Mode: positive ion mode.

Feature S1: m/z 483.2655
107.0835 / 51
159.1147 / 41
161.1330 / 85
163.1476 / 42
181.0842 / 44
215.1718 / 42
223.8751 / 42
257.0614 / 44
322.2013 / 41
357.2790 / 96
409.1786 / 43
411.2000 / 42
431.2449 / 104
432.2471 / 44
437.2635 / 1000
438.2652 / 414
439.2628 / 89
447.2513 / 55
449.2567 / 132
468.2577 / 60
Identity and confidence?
Precursor loses CH2O2 to 437.2635. Tentative formulas, best first: C28H39N2O3S+ (score 0.41, explains 93%). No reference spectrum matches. RT = 6.2 min

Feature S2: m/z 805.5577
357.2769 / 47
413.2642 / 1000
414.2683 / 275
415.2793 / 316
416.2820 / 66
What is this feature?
[M+Na]+ of C48H78O8; a weak lead is CC(CCC(=O)O)C1CCC2C3C(O)CC4CC(OC(=O)CCC(C)C5CCC6C7C(O)CC8CC(O)CCC8(C)C7CC(O)C56C)CCC4(C)C3CCC12C or something close to it. This ion alone may not settle the call. RT = 6.3 min

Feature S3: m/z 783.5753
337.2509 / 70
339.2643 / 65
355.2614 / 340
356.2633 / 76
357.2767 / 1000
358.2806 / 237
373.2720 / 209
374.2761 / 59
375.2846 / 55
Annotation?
[M+H]+ of C48H78O8; a weak lead is CC(CCC(=O)O)C1CCC2C3C(O)CC4CC(OC(=O)CCC(C)C5CCC6C7C(O)CC8CC(O)CCC8(C)C7CC(O)C56C)CCC4(C)C3CCC12C or something close to it. RT = 6.3 min.
Annotated peaks: 375.2846 = C24H39O3+; 373.2720 = C24H37O3+; 357.2767 = C24H37O2+; 355.2614 = C24H35O2+; 339.2643 = C24H35O+; 337.2509 = C24H33O+
Ranked candidates for C48H78O8 [M+H]+: 0.38 CC(CCC(=O)O)C1CCC2C3C(O)CC4CC(OC(=O)CCC(C)C5CCC6C7C(O)CC8CC(O)CCC8(C)C7CC(O)C56C)CCC4(C)C3CCC12C; 0.10 CC(CCC(=O)OC1CCC2(C)C(C1)CC(O)C1C2CC(O)C2(C)C(C(C)CCC(=O)O)CCC12)C1CCC2C3CCC4CC(O)CCC4(C)C3CC(O)C12C; 0.07 CC(CCC(=O)OC1CCC2(C)C(C1)CC(O)C1C2CC(O)C2(C)C(C(C)CCC(=O)O)CCC12)C1CCC2C3C(O)CC4CC(O)CCC4(C)C3CCC12C; 0.45 something else

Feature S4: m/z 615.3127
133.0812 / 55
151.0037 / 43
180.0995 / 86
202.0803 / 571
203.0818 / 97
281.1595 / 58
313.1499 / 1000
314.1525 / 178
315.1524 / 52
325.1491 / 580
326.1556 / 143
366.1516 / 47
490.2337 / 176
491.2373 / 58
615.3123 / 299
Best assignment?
[M+Na]+ of C33H44N4O6; best candidate, uncertain: Urobilinogen, CCC1=C(C)C(Cc2[nH]c(Cc3[nH]c(CC4NC(=O)C(C)=C4CC)c(C)c3CCC(=O)O)c(CCC(=O)O)c2C)NC1=O. RT = 5.7 min.
Ranked candidates for C33H44N4O6 [M+Na]+: 0.55 Urobilinogen, CCC1=C(C)C(Cc2[nH]c(Cc3[nH]c(CC4NC(=O)C(C)=C4CC)c(C)c3CCC(=O)O)c(CCC(=O)O)c2C)NC1=O; 0.16 CCC1=C(C)C(Cc2[nH]c(Cc3[nH]c(CC4NC(=O)C(CC)=C4C)c(C)c3CCC(=O)O)c(CCC(=O)O)c2C)NC1=O; 0.29 something else

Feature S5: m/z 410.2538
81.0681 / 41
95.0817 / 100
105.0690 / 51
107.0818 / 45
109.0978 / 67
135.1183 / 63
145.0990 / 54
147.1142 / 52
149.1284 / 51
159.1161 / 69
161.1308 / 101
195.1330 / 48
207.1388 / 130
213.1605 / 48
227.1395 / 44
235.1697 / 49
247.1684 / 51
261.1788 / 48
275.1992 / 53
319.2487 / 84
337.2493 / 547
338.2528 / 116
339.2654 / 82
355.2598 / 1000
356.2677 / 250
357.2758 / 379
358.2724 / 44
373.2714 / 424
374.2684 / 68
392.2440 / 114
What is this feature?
Precursor loses H2O to 392.2440. Small ions: 135.1183 C10H15+. No formula scored well. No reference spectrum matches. RT = 5.9 min

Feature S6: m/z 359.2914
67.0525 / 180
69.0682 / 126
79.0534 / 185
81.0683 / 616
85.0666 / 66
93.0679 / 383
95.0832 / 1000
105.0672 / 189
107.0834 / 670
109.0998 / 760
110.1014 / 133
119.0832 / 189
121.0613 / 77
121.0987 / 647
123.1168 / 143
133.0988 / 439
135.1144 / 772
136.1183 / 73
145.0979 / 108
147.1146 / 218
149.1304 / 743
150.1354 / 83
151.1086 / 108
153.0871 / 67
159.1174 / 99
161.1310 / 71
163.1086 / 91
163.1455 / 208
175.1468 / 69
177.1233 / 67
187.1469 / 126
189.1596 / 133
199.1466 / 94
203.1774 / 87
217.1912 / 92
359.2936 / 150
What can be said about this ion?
Composition C24H39O2+; not identified further. A better scan would help confirm this. Much of the strong signal is not assigned to this ion. RT = 7.3 min

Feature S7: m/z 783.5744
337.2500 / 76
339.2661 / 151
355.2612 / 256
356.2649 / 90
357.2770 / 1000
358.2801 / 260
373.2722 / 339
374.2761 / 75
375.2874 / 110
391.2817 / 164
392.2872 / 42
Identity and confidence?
[M+H]+ of C48H78O8; a weak lead is CC(CCC(=O)O)C1CCC2C3C(O)CC4CC(OC(=O)CCC(C)C5CCC6C7C(O)CC8CC(O)CCC8(C)C7CC(O)C56C)CCC4(C)C3CCC12C or something close to it. RT = 5.9 min.
Annotated peaks: 391.2817 = C24H39O4+; 375.2874 = C24H39O3+; 373.2722 = C24H37O3+; 357.2770 = C24H37O2+; 355.2612 = C24H35O2+; 339.2661 = C24H35O+; 337.2500 = C24H33O+
Ranked candidates for C48H78O8 [M+H]+: 0.38 CC(CCC(=O)O)C1CCC2C3C(O)CC4CC(OC(=O)CCC(C)C5CCC6C7C(O)CC8CC(O)CCC8(C)C7CC(O)C56C)CCC4(C)C3CCC12C; 0.10 CC(CCC(=O)OC1CCC2(C)C(C1)CC(O)C1C2CC(O)C2(C)C(C(C)CCC(=O)O)CCC12)C1CCC2C3CCC4CC(O)CCC4(C)C3CC(O)C12C; 0.07 CC(CCC(=O)OC1CCC2(C)C(C1)CC(O)C1C2CC(O)C2(C)C(C(C)CCC(=O)O)CCC12)C1CCC2C3C(O)CC4CC(O)CCC4(C)C3CCC12C; 0.45 something else

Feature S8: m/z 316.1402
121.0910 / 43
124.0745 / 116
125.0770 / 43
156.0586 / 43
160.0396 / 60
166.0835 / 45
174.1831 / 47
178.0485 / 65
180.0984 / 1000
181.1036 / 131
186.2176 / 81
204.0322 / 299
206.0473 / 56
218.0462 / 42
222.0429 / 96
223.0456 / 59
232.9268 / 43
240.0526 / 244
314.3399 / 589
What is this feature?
Probably not a sample metabolite as such: calcium adduct ion, CaC13H26NO5+. RT = 5.7 min

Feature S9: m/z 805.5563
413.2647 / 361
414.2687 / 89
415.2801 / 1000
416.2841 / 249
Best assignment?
Ion formula probably C48H78NaO8+. RT = 5.9 min.
Ranked candidates for C48H78O8 [M+Na]+: 0.13 CC(CCC(=O)OC1CCC2(C)C(C1)CC(O)C1C2CC(O)C2(C)C(C(C)CCC(=O)O)CCC12)C1CCC2C3CCC4CC(O)CCC4(C)C3CC(O)C12C; 0.11 CC(CCC(=O)OC1CCC2(C)C(C1)CC(O)C1C2CC(O)C2(C)C(C(C)CCC(=O)O)CCC12)C1CCC2C3C(O)CC4CC(O)CCC4(C)C3CCC12C; 0.76 something else

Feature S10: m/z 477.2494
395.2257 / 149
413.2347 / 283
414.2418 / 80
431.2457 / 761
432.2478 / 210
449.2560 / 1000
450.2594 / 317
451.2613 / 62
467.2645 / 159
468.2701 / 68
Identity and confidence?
Precursor loses CO to 449.2560, CH2O2 to 431.2457, CH2O2 + H2O to 413.2347. No formula scored well. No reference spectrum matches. RT = 6.2 min

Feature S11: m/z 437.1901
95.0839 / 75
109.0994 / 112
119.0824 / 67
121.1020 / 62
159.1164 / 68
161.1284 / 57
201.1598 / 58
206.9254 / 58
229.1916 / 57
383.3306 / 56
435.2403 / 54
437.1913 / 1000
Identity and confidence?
Ion formula probably C24H30NaO6+. A better scan would help confirm this. RT = 6.1 min.
Annotated peaks: 437.1913 = C24H30NaO6+ (precursor); 159.1164 = C12H15+; 121.1020 = C9H13+

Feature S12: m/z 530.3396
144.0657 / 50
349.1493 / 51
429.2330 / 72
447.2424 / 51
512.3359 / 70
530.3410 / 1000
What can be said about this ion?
Ion C29H49NNaO6+, likely [M+Na]+ of C29H49NO6; structure open. This ion alone may not settle the call. RT = 5.8 min.
Annotated peaks: 530.3410 = C29H49NNaO6+ (precursor); 512.3359 = C29H47NNaO5+ (loss of H2O); 144.0657 = C6H10NO3+

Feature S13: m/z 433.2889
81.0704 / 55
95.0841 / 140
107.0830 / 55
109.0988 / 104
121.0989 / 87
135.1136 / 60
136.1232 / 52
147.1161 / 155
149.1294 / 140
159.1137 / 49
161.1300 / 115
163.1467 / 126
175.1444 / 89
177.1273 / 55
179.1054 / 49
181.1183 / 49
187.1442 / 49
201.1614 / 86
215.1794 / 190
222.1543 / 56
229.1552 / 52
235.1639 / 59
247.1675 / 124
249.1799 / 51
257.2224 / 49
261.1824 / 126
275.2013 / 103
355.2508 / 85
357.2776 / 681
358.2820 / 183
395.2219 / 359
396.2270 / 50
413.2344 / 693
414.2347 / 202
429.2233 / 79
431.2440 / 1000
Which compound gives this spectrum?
Ion formula probably C24H42NaO5+. This ion alone may not settle the call. RT = 6.3 min

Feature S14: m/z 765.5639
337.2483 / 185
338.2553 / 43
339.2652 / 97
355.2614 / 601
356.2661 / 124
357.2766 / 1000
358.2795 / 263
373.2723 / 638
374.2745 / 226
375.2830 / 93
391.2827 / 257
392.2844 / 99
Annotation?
Ion formula probably C48H77O7+. RT = 5.9 min.
Annotated peaks: 391.2827 = C24H39O4+; 373.2723 = C24H37O3+; 357.2766 = C24H37O2+; 355.2614 = C24H35O2+; 339.2652 = C24H35O+; 337.2483 = C24H33O+

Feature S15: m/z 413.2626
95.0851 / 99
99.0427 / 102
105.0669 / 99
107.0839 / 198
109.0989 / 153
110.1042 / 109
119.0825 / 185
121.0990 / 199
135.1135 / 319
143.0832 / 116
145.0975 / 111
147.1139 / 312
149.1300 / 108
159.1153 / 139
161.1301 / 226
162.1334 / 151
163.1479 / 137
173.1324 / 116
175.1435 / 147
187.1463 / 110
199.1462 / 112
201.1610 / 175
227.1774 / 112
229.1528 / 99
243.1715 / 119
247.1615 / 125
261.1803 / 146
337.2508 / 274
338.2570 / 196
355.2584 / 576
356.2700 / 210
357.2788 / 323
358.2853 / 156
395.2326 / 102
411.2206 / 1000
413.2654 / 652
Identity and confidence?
Composition C24H38NaO4+; not identified further. RT = 5.9 min.
Annotated peaks: 413.2654 = C24H38NaO4+ (precursor); 355.2584 = C22H36NaO2+ (loss of C2H2O2); 261.1803 = C15H26NaO2+; 173.1324 = C13H17+; 163.1479 = C12H19+; 95.0851 = C7H11+

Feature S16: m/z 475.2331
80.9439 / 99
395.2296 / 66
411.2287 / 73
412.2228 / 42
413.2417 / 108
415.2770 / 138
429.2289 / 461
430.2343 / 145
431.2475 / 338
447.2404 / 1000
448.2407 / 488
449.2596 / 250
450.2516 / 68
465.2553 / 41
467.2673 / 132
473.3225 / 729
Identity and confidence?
Precursor loses CO to 447.2404, CO2 to 431.2475, CH2O2 to 429.2289. No formula scored well. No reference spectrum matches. RT = 6.4 min

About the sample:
Organism or sample type: Homo sapiens
MS platform: maXis
Material: feces
Clinical group: Crohn's disease
Project: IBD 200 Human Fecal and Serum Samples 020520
Keywords: human, fecal, IBD
